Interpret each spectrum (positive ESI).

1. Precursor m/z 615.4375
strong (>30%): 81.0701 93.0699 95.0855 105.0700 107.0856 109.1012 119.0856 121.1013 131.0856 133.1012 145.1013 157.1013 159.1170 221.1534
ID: Tentative composition C41H59O4+. (p = 0.64). Retention 342 s.

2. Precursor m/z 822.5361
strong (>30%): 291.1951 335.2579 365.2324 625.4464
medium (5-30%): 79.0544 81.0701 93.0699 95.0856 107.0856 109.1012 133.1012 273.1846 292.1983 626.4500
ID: Ion C45H76NO12+, likely [M+NH4]+ of C45H72O12; structure open. (p = 0.75). Retention 342 s.

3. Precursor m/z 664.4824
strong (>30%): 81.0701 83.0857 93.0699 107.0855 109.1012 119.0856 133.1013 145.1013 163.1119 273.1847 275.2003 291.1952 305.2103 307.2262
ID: Small ions: 119.0856 C9H11+, 109.1012 C8H13+, 81.0701 C6H9+. Candidate ion formulas, none certain: C35H70NO8S+ (score 0.82, explains 100%). Retention 343 s.

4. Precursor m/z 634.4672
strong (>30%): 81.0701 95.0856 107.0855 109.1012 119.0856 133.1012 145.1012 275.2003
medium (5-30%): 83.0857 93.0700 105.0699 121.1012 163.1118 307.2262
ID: Tentative composition C37H64NO7+. (p = 0.60). Retention 343 s.

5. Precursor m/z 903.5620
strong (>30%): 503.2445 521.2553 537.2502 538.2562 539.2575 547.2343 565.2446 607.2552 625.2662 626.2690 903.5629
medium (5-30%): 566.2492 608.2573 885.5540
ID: Neutral losses: H2O to 885.5540. Ion C55H75N4O7+, likely [M+H]+ of C55H74N4O7; structure open. Likely class: Tetrapyrroles and derivatives. A better scan would help confirm this. (p = 0.72). Retention 343 s.
Possible structures for C55H74N4O7 [M+H]+ (probability): C=Cc1c(C)c2cc3nc(c4c5nc(cc6[nH]c(cc1[nH]2)c(C)c6CC)C(C)=C5C(=O)OC4(O)C(=O)OC)C(CCC(=O)OCC=C(C)CCCC(C)CCCC(C)CCCC(C)C)C3C: 9% | CCC1=C(C)C2=NC1=CC1=C(C)C3=C(O)C(O)(C(=O)OC)C(=C4NC(=CC5=NC(=C2)C(C(C)=O)=C5C)C(C)C4CCC(=O)OCC=C(C)CCCC(C)CCCC(C)CCCC(C)C)C3=N1: 5% | something else: 86%

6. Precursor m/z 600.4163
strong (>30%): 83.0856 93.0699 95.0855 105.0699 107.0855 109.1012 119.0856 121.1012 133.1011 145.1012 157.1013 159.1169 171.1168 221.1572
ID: Tentative composition C40H55O4+. The selected precursor is its M+1 isotope peak. (p = 0.54). Retention 343 s.

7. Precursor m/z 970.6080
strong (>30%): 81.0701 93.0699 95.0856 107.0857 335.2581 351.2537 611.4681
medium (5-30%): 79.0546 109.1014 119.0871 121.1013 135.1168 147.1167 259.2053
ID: Small ions: 95.0856 C7H11+, 93.0699 C7H9+, 81.0701 C6H9+. Retention 344 s.

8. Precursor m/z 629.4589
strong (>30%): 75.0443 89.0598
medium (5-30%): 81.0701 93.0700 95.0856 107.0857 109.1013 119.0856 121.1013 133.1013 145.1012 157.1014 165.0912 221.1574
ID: Small ions: 119.0856 C9H11+, 89.0598 C4H9O2+, 75.0443 C3H7O2+. Commonly read as 89.0598 (polyethylene glycol unit), though other structures fit. Candidate ion formulas, none certain: C42H61O4+ (score 0.12, explains 91%). Retention 344 s.

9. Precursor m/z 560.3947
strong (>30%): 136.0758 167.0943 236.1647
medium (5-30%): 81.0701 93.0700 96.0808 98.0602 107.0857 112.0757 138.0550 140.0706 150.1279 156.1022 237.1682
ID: Small ions: 140.0706 C7H10NO2+, 136.0758 C8H10NO+, 81.0701 C6H9+. Commonly read as 136.0758 (tyrosine immonium), though other structures fit. Candidate ion formulas, none certain: C33H54NO6+ (score 0.87, explains 95%). Retention 345 s.

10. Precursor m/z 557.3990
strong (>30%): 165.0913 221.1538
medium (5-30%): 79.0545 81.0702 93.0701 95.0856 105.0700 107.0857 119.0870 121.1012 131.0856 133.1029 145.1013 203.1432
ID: Small ions: 145.1013 C11H13+, 107.0857 C8H11+, 105.0700 C8H9+. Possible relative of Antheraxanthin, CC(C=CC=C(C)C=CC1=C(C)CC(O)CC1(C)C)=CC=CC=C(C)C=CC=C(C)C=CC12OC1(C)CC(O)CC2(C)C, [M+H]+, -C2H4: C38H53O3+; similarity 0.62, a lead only. Retention 345 s.

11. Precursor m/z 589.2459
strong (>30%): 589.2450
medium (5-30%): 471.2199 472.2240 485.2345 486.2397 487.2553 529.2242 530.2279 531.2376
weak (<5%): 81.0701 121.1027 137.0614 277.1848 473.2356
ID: Neutral losses: C2H4O2 to 529.2242. Small ions: 81.0701 C6H9+. Retention 346 s.

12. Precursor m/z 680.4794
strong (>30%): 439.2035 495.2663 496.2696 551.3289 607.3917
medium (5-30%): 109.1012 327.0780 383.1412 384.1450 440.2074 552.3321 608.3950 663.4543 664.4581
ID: Neutral losses: NH3 to 663.4543. Likely Tris(2,4-di-tert-butylphenyl)phosphate, CC(C)(C)c1ccc(OP(=O)(Oc2ccc(C(C)(C)C)cc2C(C)(C)C)Oc2ccc(C(C)(C)C)cc2C(C)(C)C)c(C(C)(C)C)c1 (C42H63O4P, [M+NH4]+). Likely class: Organic phosphoric acids and derivatives. (p = 0.83). Retention 346 s.
Possible structures for C42H63O4P [M+NH4]+ (probability): Tris(2,4-di-tert-butylphenyl)phosphate, CC(C)(C)c1ccc(OP(=O)(Oc2ccc(C(C)(C)C)cc2C(C)(C)C)Oc2ccc(C(C)(C)C)cc2C(C)(C)C)c(C(C)(C)C)c1: 83% | something else: 17%

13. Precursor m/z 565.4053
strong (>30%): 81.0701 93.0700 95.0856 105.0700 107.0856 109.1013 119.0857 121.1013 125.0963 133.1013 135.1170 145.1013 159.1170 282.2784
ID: Ion C40H53O2+, likely [M+H]+ of C40H52O2; structure open. Likely class: Prenol lipids. (p = 0.85). Retention 346 s.

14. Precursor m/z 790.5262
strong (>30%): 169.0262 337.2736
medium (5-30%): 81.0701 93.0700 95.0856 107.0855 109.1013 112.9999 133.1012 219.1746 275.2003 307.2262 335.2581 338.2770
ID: Small ions: 107.0855 C8H11+, 95.0856 C7H11+, 81.0701 C6H9+. Retention 347 s.

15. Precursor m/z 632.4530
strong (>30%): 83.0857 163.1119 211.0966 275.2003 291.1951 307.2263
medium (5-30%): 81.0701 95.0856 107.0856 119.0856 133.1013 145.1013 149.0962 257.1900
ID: Tentative composition C37H62NO7+. This ion alone may not settle the call. (p = 0.69). Retention 348 s.

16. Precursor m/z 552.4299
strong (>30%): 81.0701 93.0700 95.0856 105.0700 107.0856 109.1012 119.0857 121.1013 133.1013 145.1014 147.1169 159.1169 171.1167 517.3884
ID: Small ions: 119.0857 C9H11+, 95.0856 C7H11+, 81.0701 C6H9+. Candidate ion formulas, none certain: C29H62NO6S+ (score 0.12, explains 91%). Retention 348 s.

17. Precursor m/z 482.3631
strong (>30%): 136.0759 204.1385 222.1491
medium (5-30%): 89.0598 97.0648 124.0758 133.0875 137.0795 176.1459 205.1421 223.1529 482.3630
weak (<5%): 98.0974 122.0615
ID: Tentative composition C31H48NO3+. This ion alone may not settle the call. (p = 0.90). Retention 349 s.

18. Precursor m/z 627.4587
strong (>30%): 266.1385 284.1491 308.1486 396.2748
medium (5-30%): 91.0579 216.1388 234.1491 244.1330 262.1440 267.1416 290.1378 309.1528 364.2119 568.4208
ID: Tentative composition C34H63N2O8+. (p = 0.56). Retention 350 s.

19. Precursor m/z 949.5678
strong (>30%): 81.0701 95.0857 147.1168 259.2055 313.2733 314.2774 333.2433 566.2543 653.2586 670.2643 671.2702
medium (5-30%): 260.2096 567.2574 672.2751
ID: Small ions: 147.1168 C11H15+, 95.0857 C7H11+, 81.0701 C6H9+. Retention 350 s.

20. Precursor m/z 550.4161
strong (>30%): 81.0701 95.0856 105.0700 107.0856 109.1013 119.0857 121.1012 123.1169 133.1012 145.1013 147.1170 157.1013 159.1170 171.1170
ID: Small ions: 133.1012 C10H13+, 119.0857 C9H11+, 95.0856 C7H11+. Retention 350 s.

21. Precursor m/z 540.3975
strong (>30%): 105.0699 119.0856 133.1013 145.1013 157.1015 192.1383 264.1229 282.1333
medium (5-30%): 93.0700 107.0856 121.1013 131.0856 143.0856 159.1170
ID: Small ions: 145.1013 C11H13+, 119.0856 C9H11+, 105.0699 C8H9+. Retention 350 s.

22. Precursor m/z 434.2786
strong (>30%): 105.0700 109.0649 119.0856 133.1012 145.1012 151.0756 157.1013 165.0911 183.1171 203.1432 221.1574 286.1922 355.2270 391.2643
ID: Small ions: 119.0856 C9H11+, 109.0649 C7H9O+, 105.0700 C8H9+. Retention 351 s.

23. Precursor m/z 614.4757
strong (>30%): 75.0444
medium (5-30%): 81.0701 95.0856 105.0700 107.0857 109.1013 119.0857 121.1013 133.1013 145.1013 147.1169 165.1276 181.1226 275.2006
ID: Small ions: 165.1276 C11H17O+, 119.0857 C9H11+, 75.0444 C3H7O2+. Candidate ion formulas, none certain: C38H64NO5+ (score 0.22, explains 100%). Retention 352 s.

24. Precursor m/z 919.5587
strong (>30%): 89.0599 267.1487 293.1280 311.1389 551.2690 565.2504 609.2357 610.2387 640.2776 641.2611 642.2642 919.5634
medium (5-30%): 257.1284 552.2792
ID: Ion C55H75N4O8+, likely [M+H]+ of C55H74N4O8; structure open. A better scan would help confirm this. (p = 0.71). Retention 352 s.

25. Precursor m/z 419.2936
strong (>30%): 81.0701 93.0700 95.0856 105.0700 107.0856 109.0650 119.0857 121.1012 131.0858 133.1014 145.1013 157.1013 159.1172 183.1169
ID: Tentative composition C29H39O2+. (p = 0.64). Retention 353 s.

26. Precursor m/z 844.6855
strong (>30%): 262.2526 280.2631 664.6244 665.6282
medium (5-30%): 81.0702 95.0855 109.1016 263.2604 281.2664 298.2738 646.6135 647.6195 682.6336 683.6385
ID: Neutral losses: C6H10O5 to 682.6336, C6H12O6 to 664.6244. Tentatively the lipid HexCer 42:1;O4 (C48H93NO10, [M+H]+). (p = 0.61). Retention 353 s.

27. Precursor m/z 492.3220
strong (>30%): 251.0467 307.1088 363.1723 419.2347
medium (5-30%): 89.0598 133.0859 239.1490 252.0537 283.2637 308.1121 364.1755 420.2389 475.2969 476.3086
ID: Neutral losses: NH3 to 475.2969. [M+NH4]+ of C28H43O4P; best candidate, uncertain: bis(2,4-ditert-butylphenyl) hydrogen phosphate, CC(C)(C)c1ccc(OP(=O)(O)Oc2ccc(C(C)(C)C)cc2C(C)(C)C)c(C(C)(C)C)c1. Likely class: Organic phosphoric acids and derivatives. (p = 0.62). Retention 353 s.
Possible structures for C28H43O4P [M+NH4]+ (probability): bis(2,4-ditert-butylphenyl) hydrogen phosphate, CC(C)(C)c1ccc(OP(=O)(O)Oc2ccc(C(C)(C)C)cc2C(C)(C)C)c(C(C)(C)C)c1: 62% | bis(2,6-ditert-butylphenyl) hydrogen phosphate, CC(C)(C)c1cccc(C(C)(C)C)c1OP(=O)(O)Oc1c(C(C)(C)C)cccc1C(C)(C)C: 4% | bis(3,5-ditert-butylphenyl) hydrogen phosphate, CC(C)(C)c1cc(OP(=O)(O)Oc2cc(C(C)(C)C)cc(C(C)(C)C)c2)cc(C(C)(C)C)c1: 3% | something else: 31%

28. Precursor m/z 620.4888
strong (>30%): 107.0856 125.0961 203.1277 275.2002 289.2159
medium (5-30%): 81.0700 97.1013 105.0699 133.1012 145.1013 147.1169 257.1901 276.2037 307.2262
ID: Tentative composition C37H66NO6+. (p = 0.56). Retention 354 s.

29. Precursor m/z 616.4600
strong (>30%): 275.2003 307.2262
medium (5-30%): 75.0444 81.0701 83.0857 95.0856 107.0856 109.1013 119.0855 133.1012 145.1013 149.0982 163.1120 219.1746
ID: Small ions: 145.1013 C11H13+, 107.0856 C8H11+, 81.0701 C6H9+. Candidate ion formulas, none certain: C37H62NO6+ (score 0.11, explains 87%). Retention 354 s.

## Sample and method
Source: Zea mays
Instrument: Q-Exactive
Preparation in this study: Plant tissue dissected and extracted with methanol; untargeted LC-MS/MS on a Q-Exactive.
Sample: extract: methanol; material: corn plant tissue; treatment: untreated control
Project: Corn-Bacillus Interaction V
